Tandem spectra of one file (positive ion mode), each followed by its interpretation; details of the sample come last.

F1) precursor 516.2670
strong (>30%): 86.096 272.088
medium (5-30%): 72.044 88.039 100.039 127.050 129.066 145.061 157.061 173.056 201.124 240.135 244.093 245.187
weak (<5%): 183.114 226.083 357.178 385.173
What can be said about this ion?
Small ions: 173.056 C6H9N2O4+, 157.061 C6H9N2O3+, 145.061 C5H9N2O3+, 129.066 C5H9N2O2+, 127.050 C5H7N2O2+, 100.039 C4H6NO2+, 88.039 C3H6NO2+, 86.096 C5H12N+, 72.044 C3H6NO+. Possible markers: 86.096 (leucine or isoleucine immonium). tR 283 s.

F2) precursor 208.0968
strong (>30%): 91.054 [C7H7+] 93.070 [C7H9+] 120.081 [C8H10N+ (loss of C3H4O3)] 131.073 [C9H9N+•] 146.096 [C10H12N+ (loss of CH2O3)]
medium (5-30%): 79.054 [C6H7+] 95.049 [C6H7O+] 103.054 [C8H7+] 108.080 [C7H10N+] 117.057 118.065 [C8H8N+ (loss of C3H6O3)] 119.086 [C9H11+ (loss of C2H3NO3)] 122.096 [C8H12N+ (loss of C3H2O3)] 129.070 [C10H9+ (loss of CH5NO3)] 130.065 [C9H8N+ (loss of C2H6O3)] 164.107 [C10H14NO+ (loss of CO2)] 190.086 [C11H12NO2+ (loss of H2O)] 208.097 [C11H14NO3+ precursor]
What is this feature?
Likely Toloxatone, Cc1cccc(N2CC(CO)OC2=O)c1 or a close isomer (C11H13NO3, [M+H]+). tR 284 s.
Candidates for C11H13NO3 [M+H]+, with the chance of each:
- Toloxatone, Cc1cccc(N2CC(CO)OC2=O)c1, p=0.44
- Streptazolin, CC=C1C2=CCCN3C(=O)OC(C1O)C23, p=0.23
- other, p=0.33

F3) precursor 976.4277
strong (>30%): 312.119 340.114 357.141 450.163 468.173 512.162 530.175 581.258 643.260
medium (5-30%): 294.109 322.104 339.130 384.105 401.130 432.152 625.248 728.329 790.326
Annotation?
Unassigned. tR 284 s.

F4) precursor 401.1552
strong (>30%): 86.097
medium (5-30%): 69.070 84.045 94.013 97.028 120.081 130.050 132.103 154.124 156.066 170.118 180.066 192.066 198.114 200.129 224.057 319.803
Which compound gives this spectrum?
Small ions: 97.028 C5H5O2+, 86.097 C5H12N+, 84.045 C4H6NO+, 69.070 C5H9+. Possible markers: 86.097 (leucine or isoleucine immonium), 84.045 (glutamate or glutamine fragment). tR 287 s.

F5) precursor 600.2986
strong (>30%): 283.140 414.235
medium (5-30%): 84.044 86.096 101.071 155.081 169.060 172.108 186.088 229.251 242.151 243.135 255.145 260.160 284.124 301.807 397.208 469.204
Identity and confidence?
Small ions: 172.108 C7H14N3O2+, 169.060 C7H9N2O3+, 155.081 C7H11N2O2+, 101.071 C4H9N2O+, 86.096 C5H12N+, 84.044 C4H6NO+. tR 287 s.

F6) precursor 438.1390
strong (>30%): 222.077 [C11H12NO4+] 289.095 [C15H15NO5+•] 312.072 [C13H14NO8+] 330.135 394.151
medium (5-30%): 84.044 [C4H6NO+] 121.028 [C7H5O2+] 176.070 [C10H10NO2+] 204.066 [C11H10NO3+] 220.061 [C11H10NO4+] 247.096 [C14H15O4+] 248.056 [C12H10NO5+] 250.072 263.115 [C14H17NO4+•] 264.123 [C14H18NO4+] 266.066 [C12H12NO6+] 268.081 [C12H14NO6+] 438.141 [C20H24NO10+ precursor]
Identity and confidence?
Best ion formula, uncertain: C20H24NO10+. tR 293 s.

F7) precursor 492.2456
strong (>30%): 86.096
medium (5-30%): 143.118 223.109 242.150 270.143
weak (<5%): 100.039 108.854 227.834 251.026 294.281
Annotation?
Small ions: 143.118 C7H15N2O+, 86.096 C5H12N+. Possible markers: 86.096 (leucine or isoleucine immonium). tR 295 s.

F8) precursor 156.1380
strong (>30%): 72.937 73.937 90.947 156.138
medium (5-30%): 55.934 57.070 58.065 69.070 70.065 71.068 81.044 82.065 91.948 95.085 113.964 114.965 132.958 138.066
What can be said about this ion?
Best ion formula, uncertain: C9H18NO+. Possibly formed in the source. Much of the strong signal is not assigned to this ion. tR 296 s.

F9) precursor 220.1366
strong (>30%): 156.138 [C9H18NO+ (loss of CH4OS)]
medium (5-30%): 95.085 [C7H11+] 108.047 [C3H10NOS+]
weak (<5%): 100.127 171.029
Best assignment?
Ion C10H22NO2S+, likely [M+H]+ of C10H21NO2S; structure open. tR 297 s.

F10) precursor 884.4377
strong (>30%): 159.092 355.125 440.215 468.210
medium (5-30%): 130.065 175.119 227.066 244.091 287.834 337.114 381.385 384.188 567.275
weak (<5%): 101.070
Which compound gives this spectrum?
Small ions: 159.092 C10H11N2+, 130.065 C9H8N+. Possible markers: 159.092 (tryptophan immonium). tR 298 s.

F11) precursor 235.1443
strong (>30%): 55.934 83.049 [C5H7O+] 105.033 [C7H5O+] 110.071 153.102 [C8H13N2O+ (loss of C5H6O)]
medium (5-30%): 57.070 [C4H9+] 70.065 [C4H8N+] 86.096 [C5H12N+] 170.914 181.966 193.931 199.977 211.976
weak (<5%): 55.054 [C4H7+] 61.931 97.948 188.054
Annotation?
Ion C13H19N2O2+, likely [M+H]+ of C13H18N2O2; structure open. tR 301 s.

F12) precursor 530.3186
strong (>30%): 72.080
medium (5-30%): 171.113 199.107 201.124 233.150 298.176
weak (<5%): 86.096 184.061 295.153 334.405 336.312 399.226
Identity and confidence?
Small ions: 171.113 C8H15N2O2+, 72.080 C4H10N+. tR 302 s.

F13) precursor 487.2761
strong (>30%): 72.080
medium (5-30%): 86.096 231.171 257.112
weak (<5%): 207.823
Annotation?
Small ions: 86.096 C5H12N+, 72.080 C4H10N+. Candidate ion formulas, none certain: C22H39N4O8+, score 0.15. tR 302 s.

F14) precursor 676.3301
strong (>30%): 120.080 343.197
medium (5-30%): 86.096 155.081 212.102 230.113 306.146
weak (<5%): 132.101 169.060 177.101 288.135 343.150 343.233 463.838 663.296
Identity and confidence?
Small ions: 155.081 C7H11N2O2+, 120.080 C8H10N+, 86.096 C5H12N+. Possible markers: 120.080 (phenylalanine immonium). tR 306 s.

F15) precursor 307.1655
strong (>30%): 72.080 [C4H10N+] 114.091 [C6H12NO+] 120.081 [C8H10N+]
medium (5-30%): 166.086 [C9H12NO2+] 286.709
weak (<5%): 305.152
Which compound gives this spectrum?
[M+H]+ of C16H22N2O4; a weak lead is Acetyl-valyl-phenylalanine, CC(=O)NC(C(=O)NC(Cc1ccccc1)C(=O)O)C(C)C or something close to it. Class: Carboxylic acids and derivatives. tR 307 s.
Candidates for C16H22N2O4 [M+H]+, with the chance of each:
- Acetyl-valyl-phenylalanine, CC(=O)NC(C(=O)NC(Cc1ccccc1)C(=O)O)C(C)C, p=0.52
- other, p=0.48

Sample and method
Sample origin: Amycolatopsis japonicum
Mass spectrometer: Orbitrap ID-X
Study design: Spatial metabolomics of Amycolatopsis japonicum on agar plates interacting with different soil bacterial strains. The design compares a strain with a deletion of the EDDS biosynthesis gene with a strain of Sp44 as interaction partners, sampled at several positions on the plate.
Preparation in this study: Agar plate cultures sampled spatially; non-targeted LC-MS/MS on Orbitrap ID-X.
Run details: setting: agar plate
Study: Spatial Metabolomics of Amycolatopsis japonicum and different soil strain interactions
